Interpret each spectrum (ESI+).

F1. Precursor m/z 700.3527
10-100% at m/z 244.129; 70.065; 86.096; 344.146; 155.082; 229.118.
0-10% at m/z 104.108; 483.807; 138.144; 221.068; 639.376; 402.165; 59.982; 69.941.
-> Tentative composition C30H50N7O12+. Estimated probability 0.90. It comes off at 2.7 min.
Annotated peaks: m/z 70.065 C4H8N+ | m/z 86.096 C5H12N+ | m/z 104.108 C5H14NO+ | m/z 155.082 C7H11N2O2+ | m/z 229.118 C10H17N2O4+ | m/z 244.129 C10H18N3O4+ | m/z 402.165 C20H24N3O6+

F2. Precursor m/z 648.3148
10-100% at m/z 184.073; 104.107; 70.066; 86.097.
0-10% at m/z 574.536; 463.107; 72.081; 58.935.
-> Tentative composition C28H52NNaO12P+. This ion alone may not settle the call. Estimated probability 0.57. It comes off at 3.2 min.
Annotated peaks: m/z 70.066 C4H8N+ | m/z 72.081 C4H10N+ | m/z 86.097 C5H12N+ | m/z 104.107 C5H14NO+

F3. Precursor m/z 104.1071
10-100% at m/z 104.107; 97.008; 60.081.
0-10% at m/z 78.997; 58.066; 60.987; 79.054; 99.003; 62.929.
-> Composition C5H14NO+; not identified further. It comes off at 2.9 min.

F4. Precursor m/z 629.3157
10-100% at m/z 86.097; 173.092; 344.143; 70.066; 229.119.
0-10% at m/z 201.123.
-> Ion C27H45N6O11+, likely [M+H]+ of C27H44N6O11; structure open. Estimated probability 0.75. It comes off at 2.6 min.
Annotated peaks: m/z 70.066 C4H8N+ | m/z 86.097 C5H12N+ | m/z 173.092 C7H13N2O3+ | m/z 201.123 C9H17N2O3+

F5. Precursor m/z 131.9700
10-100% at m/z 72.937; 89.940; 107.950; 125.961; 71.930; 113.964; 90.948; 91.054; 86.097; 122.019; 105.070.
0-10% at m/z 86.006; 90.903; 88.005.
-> Likely inorganic or metal-containing ion. Estimated probability 0.80. It comes off at 2.9 min.

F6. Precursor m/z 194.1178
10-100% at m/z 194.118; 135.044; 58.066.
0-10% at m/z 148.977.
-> Tentatively (4-carboxyphenyl)methyl-trimethylazanium, C[N+](C)(C)Cc1ccc(C(=O)O)cc1 (C11H16NO2, [M]+). Estimated probability 0.57. It comes off at 2.8 min.
Structure candidates for C11H16NO2 [M]+, most likely first: (4-carboxyphenyl)methyl-trimethylazanium, C[N+](C)(C)Cc1ccc(C(=O)O)cc1: 57% | (3-carboxyphenyl)methyl-trimethylazanium, C[N+](C)(C)Cc1cccc(C(=O)O)c1: 6% | other: 37%
Annotated peaks: m/z 58.066 C3H8N+ (C8H8O2 lost) | m/z 135.044 C8H7O2+ (C3H9N lost) | m/z 194.118 precursor

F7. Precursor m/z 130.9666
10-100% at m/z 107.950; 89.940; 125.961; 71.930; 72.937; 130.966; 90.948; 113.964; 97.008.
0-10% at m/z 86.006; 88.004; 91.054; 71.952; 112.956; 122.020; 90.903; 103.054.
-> Likely inorganic or metal-containing ion. Estimated probability 0.80. It comes off at 2.6 min.

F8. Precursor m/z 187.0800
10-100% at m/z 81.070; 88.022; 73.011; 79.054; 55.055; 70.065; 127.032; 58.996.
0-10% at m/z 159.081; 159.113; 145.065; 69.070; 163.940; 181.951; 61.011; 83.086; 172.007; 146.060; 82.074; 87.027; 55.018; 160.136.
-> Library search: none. No confident formula. By mass alone: 83.086 C6H11+, 81.070 C6H9+, 79.054 C6H7+, 69.070 C5H9+, 55.055 C4H7+. It comes off at 2.9 min.

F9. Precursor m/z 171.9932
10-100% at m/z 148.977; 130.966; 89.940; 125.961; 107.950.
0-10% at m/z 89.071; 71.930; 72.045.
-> Likely inorganic or metal-containing ion. Estimated probability 0.80. It comes off at 2.7 min.

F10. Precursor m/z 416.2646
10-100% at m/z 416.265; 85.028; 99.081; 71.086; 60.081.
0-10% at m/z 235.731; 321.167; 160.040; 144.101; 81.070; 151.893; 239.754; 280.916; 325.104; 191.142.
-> Tentatively the lipid CAR 14:2;O3 (C21H37NO7, [M+H]+). This scan alone may not settle the call. Estimated probability 0.53. It comes off at 3.1 min.
Annotated peaks: m/z 60.081 C3H10N+ | m/z 71.086 C5H11+ | m/z 81.070 C6H9+ | m/z 85.028 C4H5O2+ | m/z 99.081 C6H11O+ | m/z 144.101 C7H14NO2+ | m/z 160.040 C9H6NO2+ | m/z 191.142 C13H19O+ | m/z 416.265 precursor

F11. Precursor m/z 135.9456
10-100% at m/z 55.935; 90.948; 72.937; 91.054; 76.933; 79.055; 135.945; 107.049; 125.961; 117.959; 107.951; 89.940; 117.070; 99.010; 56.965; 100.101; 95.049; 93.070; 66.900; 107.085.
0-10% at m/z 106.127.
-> Likely inorganic or metal-containing ion. Estimated probability 0.80. It comes off at 2.7 min.

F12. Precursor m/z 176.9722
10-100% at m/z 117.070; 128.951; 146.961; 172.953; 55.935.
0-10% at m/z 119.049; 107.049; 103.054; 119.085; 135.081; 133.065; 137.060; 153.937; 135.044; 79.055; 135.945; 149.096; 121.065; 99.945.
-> Probably not a sample metabolite as such: iron adduct ion, FeC3H7NO4+. This scan alone may not settle the call. Estimated probability 0.74. It comes off at 3.2 min.

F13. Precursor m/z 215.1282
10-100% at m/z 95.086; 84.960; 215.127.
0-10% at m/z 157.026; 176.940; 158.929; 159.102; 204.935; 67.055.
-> Ion C11H19O4+, likely [M+H]+ of C11H18O4; structure open. This scan alone may not settle the call. Estimated probability 0.84. It comes off at 2.8 min.
Annotated peaks: m/z 67.055 C5H7+ (C6H12O4 lost) | m/z 95.086 C7H11+ (C4H8O4 lost) | m/z 159.102 C8H15O3+ (C3H4O lost) | m/z 215.127 precursor

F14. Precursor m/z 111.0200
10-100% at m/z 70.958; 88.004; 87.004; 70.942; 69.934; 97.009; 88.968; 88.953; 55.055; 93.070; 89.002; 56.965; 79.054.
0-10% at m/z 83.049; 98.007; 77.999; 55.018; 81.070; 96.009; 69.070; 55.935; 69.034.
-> Likely inorganic or metal-containing ion. This scan alone may not settle the call. Estimated probability 0.78. It comes off at 3.0 min.

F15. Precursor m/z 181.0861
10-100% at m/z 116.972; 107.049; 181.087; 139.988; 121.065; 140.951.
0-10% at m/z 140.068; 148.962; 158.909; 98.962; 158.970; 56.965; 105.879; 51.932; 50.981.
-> Tentative composition C10H13O3+. It comes off at 2.6 min.

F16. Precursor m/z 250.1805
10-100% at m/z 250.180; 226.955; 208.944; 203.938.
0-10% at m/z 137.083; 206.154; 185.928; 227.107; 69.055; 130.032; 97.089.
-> Likely inorganic or metal-containing ion. Estimated probability 0.80. It comes off at 3.2 min.

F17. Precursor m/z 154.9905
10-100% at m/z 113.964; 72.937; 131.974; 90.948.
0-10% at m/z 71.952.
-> Likely inorganic or metal-containing ion. Estimated probability 0.80. It comes off at 2.7 min.

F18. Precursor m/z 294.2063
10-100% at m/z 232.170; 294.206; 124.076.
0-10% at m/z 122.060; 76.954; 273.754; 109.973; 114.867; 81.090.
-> Ion C17H28NO3+, likely [M+H]+ of C17H27NO3; structure open. Estimated probability 0.86. It comes off at 3.1 min.
Annotated peaks: m/z 122.060 C7H8NO+ (C10H20O2 lost) | m/z 124.076 C7H10NO+ (C10H18O2 lost) | m/z 232.170 C15H22NO+ (C2H6O2 lost) | m/z 294.206 precursor

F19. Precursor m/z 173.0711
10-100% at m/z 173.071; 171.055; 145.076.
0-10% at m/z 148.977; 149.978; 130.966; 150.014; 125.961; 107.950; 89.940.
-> Tentative composition C10H9N2O+. It comes off at 3.0 min.

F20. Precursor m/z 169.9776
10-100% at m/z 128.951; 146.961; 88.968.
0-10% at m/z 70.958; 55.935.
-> Likely inorganic or metal-containing ion. Estimated probability 0.80. It comes off at 3.2 min.

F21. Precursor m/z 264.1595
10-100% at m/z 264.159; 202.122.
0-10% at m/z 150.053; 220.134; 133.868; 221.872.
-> Tentative composition C15H22NO3+. Estimated probability 0.71. It comes off at 2.7 min.
Annotated peaks: m/z 202.122 C13H16NO+ (C2H6O2 lost) | m/z 220.134 C13H18NO2+ (C2H4O lost) | m/z 264.159 precursor

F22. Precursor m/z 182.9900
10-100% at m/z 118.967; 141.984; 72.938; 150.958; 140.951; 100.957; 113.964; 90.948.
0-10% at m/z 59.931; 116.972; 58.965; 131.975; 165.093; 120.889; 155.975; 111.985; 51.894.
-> Likely inorganic or metal-containing ion. Estimated probability 0.80. It comes off at 3.1 min.

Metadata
Organism or sample type: Mus musculus
Acquired on: Q Exactive
Run details: material: kidney; sex: female; method: C18 reverse phase, positive ESI, Q Exactive; extract: methanol-water (1:1)
Study: ABX 3D Mouse Plates 17-21
